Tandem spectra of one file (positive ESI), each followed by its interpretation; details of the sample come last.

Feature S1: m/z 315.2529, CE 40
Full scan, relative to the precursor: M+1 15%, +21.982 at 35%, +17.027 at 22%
55.055;17.2 "C4H7+"
57.071;19.8 "C4H9+"
69.071;48.7 "C5H9+"
70.908;12.1
81.070;19.7 "C6H9+"
88.113;14.9
90.925;13.4
93.070;28.1 "C7H9+"
95.087;15.1 "C7H11+"
97.065;14.1 "C6H9O+"
97.102;14.4 "C7H13+"
121.102;60.7 "C9H13+"
139.112;65.8 "C9H15O+"
185.118;17.8 "C10H17O3+"
203.128;100.0
259.191;42.7
301.803;26.6
Annotation?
[M+H]+ of C18H34O4; best candidate, uncertain: Dibutyl sebacate, CCCCOC(=O)CCCCCCCCC(=O)OCCCC. Likely class: Fatty Acyls. Confidence 0.69. Retention time: 169 s.
Candidates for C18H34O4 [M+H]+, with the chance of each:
  0.69 Dibutyl sebacate, CCCCOC(=O)CCCCCCCCC(=O)OCCCC
  0.04 1-O-butyl 10-O-(2-methylpropyl) decanedioate, CCCCOC(=O)CCCCCCCCC(=O)OCC(C)C
  0.27 other

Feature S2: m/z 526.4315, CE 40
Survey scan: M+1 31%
57.071;14.6 "C4H9+"
70.994;9.1
88.113;13.2
89.061;100.0
133.087;40.8
177.113;20.8
263.192;11.3
301.774;14.0
301.807;26.7
327.201;69.4
511.074;13.9
Annotation?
Ion formula probably C27H60NO8+. This scan alone may not settle the call. Confidence 0.73. Retention time: 170 s.

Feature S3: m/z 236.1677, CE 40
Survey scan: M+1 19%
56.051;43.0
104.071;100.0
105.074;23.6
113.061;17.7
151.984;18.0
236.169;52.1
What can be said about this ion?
Low-mass fragments fit 104.071 C4H10NO2+. No confident formula. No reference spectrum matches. Retention time: 171 s.

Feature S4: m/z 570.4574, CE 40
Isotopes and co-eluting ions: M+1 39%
89.060;100.0 "C4H9O2+"
133.086;66.1 "C6H13O3+"
177.113;37.3 "C8H17O4+"
301.771;21.0
301.802;32.7
314.676;18.9
319.142;23.7
371.226;47.0
Best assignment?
Ion formula probably C29H64NO9+. This spectrum alone may not be enough to confirm it. Confidence 0.75. Retention time: 169 s.

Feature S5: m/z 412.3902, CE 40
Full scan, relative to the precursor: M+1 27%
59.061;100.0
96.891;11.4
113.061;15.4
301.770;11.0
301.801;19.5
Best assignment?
Low-mass fragments fit 113.061 C6H9O2+, 59.061 C2H7N2+. Ranked ion formulas (unconfirmed): C24H50N3O2+ (score 0.46, explains 56%). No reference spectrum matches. Retention time: 167 s.

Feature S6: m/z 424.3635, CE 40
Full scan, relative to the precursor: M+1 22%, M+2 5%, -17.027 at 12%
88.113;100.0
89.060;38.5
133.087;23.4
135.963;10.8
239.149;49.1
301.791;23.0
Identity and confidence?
Ion formula probably C22H50NO6+. Likely class: Organooxygen compounds. This scan alone may not settle the call. Confidence 0.87. Retention time: 170 s.

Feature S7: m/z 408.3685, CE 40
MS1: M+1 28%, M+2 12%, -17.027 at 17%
69.071;37.8 "C5H9+"
81.071;49.9 "C6H9+"
89.060;63.5
95.086;23.6 "C7H11+"
96.903;18.3
121.102;28.9 "C9H13+"
133.086;30.2
136.043;32.4
174.075;20.2
195.123;100.0 "C8H19O5+"
265.277;19.1
301.785;29.2
What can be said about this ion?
C22H50NO5+; most likely C22H46O5 as [M+NH4]+. No structure assigned. Likely class: Organooxygen compounds. This scan alone may not settle the call. Confidence 0.79. Retention time: 168 s.
Candidates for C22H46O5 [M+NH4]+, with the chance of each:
  0.24 2-[2-[2-(2-tetradecoxyethoxy)ethoxy]ethoxy]ethanol, CCCCCCCCCCCCCCOCCOCCOCCOCCO
  0.76 other

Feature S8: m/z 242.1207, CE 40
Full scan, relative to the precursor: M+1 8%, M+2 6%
93.058;6.8
106.066;72.0 "C7H8N+"
196.079;7.7
214.091;6.2 "C10H16NO2S+"
225.766;4.5
242.121;100.0 "C12H20NO2S+ (precursor)"
Best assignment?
C12H20NO2S+; most likely C12H19NO2S as [M+H]+. No structure assigned. This scan alone may not settle the call. Confidence 0.73. Retention time: 169 s.

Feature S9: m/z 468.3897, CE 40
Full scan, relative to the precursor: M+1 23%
62.933;22.1
88.113;25.2
89.061;95.4
133.087;53.9
152.138;20.9
158.007;21.4
194.201;21.5
283.176;100.0 "C12H27O7+"
301.802;30.1
343.361;24.3
Best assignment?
Ion formula probably C24H54NO7+. Confidence 0.61. Retention time: 170 s.

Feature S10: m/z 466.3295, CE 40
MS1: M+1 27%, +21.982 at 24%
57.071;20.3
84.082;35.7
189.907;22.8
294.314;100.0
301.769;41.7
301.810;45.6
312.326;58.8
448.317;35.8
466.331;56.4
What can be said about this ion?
C23H49NO6P+; most likely C23H48NO6P as [M+H]+. No structure assigned. Retention time: 168 s.

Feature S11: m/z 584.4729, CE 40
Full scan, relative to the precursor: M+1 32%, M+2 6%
71.087;18.8 "C5H11+"
86.097;19.4
89.061;81.3 "C4H9O2+"
104.108;100.0
133.087;60.6 "C6H13O3+"
177.113;21.3 "C8H17O4+"
184.075;21.4 "C9H12O4+•"
222.124;19.3
301.789;31.5
371.230;18.5 "C16H35O9+"
What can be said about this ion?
Ion formula probably C30H66NO9+. Confidence 0.70. Retention time: 171 s.

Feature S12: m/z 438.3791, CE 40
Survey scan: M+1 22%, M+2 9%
59.062;21.9
62.093;12.6
89.061;79.2
102.129;50.7
133.087;49.8
215.808;12.1
239.150;100.0 "C10H23O6+"
301.770;14.1
301.803;36.6
386.251;14.1
Which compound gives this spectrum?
Ion formula probably C23H52NO6+. Likely class: Organooxygen compounds. Confidence 0.75. Retention time: 169 s.

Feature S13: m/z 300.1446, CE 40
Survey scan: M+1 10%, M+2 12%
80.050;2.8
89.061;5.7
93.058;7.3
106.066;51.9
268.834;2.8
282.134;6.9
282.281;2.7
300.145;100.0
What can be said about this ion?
Ranked ion formulas (unconfirmed): C14H22NO6+ (score 0.88, explains 70%). Top candidate: [M+H]+ of C14H21NO6. Under C14H22NO6+: fragments: 106.066 C7H8N+, 89.061 C4H9O2+, 80.050 C5H6N+. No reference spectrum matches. Retention time: 170 s.

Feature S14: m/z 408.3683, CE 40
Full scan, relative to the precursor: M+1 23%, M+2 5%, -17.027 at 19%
57.071;20.5 "C4H9+"
71.086;17.6 "C5H11+"
81.071;20.5 "C6H9+"
85.102;20.9 "C6H13+"
89.061;100.0
133.086;41.8
158.797;15.7
195.123;86.4
195.140;15.3
301.797;38.7
391.344;36.3 "C22H47O5+"
Best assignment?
[M+NH4]+ of C22H46O5; a weak lead is 2-[2-[2-(2-tetradecoxyethoxy)ethoxy]ethoxy]ethanol, CCCCCCCCCCCCCCOCCOCCOCCOCCO or something close to it. Likely class: Organooxygen compounds. Confidence 0.59. Retention time: 172 s.
Candidates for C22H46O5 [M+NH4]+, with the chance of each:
  0.59 2-[2-[2-(2-tetradecoxyethoxy)ethoxy]ethoxy]ethanol, CCCCCCCCCCCCCCOCCOCCOCCOCCO
  0.41 other

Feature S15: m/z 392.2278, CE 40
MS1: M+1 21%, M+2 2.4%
69.034;11.5 "C4H5O+"
113.060;100.0 "C6H9O2+"
149.024;3.5
Annotation?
[M+NH4]+ of C18H30O8; a weak lead is C=C(C)C(=O)OCCOCCOCCOCCOCCOC(=O)C(=C)C or something close to it. Confidence 0.52. Retention time: 171 s.
Candidates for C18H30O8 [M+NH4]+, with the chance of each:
  0.37 C=C(C)C(=O)OCCOCCOCCOCCOCCOC(=O)C(=C)C
  0.63 other

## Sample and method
Species: Homo sapiens; Rickettsia parkeri
Mass spectrometer: Thermo Q Exactive HF hybrid Orbitrap
Time: 4 days
Treatment: Rickettsia parkeri infection
Material: A549 cells
Strain: A549
Dataset: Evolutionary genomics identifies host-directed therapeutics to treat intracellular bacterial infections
